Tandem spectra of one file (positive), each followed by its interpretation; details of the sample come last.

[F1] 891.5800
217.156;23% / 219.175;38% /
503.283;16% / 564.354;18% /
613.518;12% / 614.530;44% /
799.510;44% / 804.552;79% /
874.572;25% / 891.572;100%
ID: Best ion formula, uncertain: C46H85NO13P+. What was isolated is the M+1 isotope of that ion. Confidence 0.54. tR 5.5 min.

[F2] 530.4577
81.072;5% / 167.069;17% /
191.109;8% / 193.083;4% /
369.293;6% / 431.354;100% <C28H47O3+ (loss of C6H13N)> /
431.381;9% / 530.464;22% <C34H60NO3+ (precursor)>
ID: Best ion formula, uncertain: C34H60NO3+. A better scan would help confirm this. Confidence 0.84. tR 5.5 min.

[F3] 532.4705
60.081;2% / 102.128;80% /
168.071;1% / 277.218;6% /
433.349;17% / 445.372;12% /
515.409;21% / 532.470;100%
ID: Ranked ion formulas (unconfirmed): C34H62NO3+, score 0.35. By mass alone: 102.128 C6H16N+. tR 5.5 min.

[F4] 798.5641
113.132;1% <C8H17+> / 149.023;5% <C8H5O3+> /
184.073;13% <C5H15NO4P+> / 279.155;2% /
352.352;1% / 391.257;1% /
391.286;19% <C24H39O4+> / 626.522;1% /
796.021;2% / 798.566;100% <C44H81NO9P+ (precursor)>
ID: Tentatively the lipid PC 36:4;O (C44H80NO9P, [M+H]+). A better scan would help confirm this. Confidence 0.69. tR 5.5 min.

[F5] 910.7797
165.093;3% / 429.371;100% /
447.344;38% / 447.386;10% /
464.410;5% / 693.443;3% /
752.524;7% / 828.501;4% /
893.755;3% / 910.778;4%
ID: Best ion formula, uncertain: C58H104NO6+. Another ion of the same compound would help confirm this. tR 5.6 min.

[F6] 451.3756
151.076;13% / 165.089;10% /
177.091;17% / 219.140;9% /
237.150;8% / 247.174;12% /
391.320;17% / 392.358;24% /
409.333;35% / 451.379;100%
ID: Unassigned. tR 5.6 min.

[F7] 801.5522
203.144;6% <C14H19O+> / 219.175;100% <C15H23O+> /
220.144;2% / 566.359;2% /
616.337;1% / 672.400;2% /
728.464;8% <C44H62N3O6+ (loss of C4H11N)> / 784.525;36% <C48H70N3O6+ (loss of NH3)> /
798.977;3% / 801.550;57% <C48H73N4O6+ (precursor)>
ID: [M+NH4]+ of C48H69N3O6; best candidate, uncertain: Irganox 3114, CC(C)(C)c1cc(Cn2c(=O)n(Cc3cc(C(C)(C)C)c(O)c(C(C)(C)C)c3)c(=O)n(Cc3cc(C(C)(C)C)c(O)c(C(C)(C)C)c3)c2=O)cc(C(C)(C)C)c1O. Confidence 0.66. tR 5.7 min.
Candidates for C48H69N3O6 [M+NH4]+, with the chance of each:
0.66 Irganox 3114, CC(C)(C)c1cc(Cn2c(=O)n(Cc3cc(C(C)(C)C)c(O)c(C(C)(C)C)c3)c(=O)n(Cc3cc(C(C)(C)C)c(O)c(C(C)(C)C)c3)c2=O)cc(C(C)(C)C)c1O
0.34 something else

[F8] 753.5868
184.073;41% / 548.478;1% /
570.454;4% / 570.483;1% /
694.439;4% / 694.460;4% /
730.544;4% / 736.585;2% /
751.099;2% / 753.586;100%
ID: Ranked ion formulas (unconfirmed): C43H82N2O6P+, score 0.10. tR 5.7 min.

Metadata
Organism: Homo sapiens
Study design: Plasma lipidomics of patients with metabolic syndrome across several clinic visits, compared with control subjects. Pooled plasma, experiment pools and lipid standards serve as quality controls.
Sample metadata: material: plasma; time: visit 1; clinical group: metabolic syndrome
Data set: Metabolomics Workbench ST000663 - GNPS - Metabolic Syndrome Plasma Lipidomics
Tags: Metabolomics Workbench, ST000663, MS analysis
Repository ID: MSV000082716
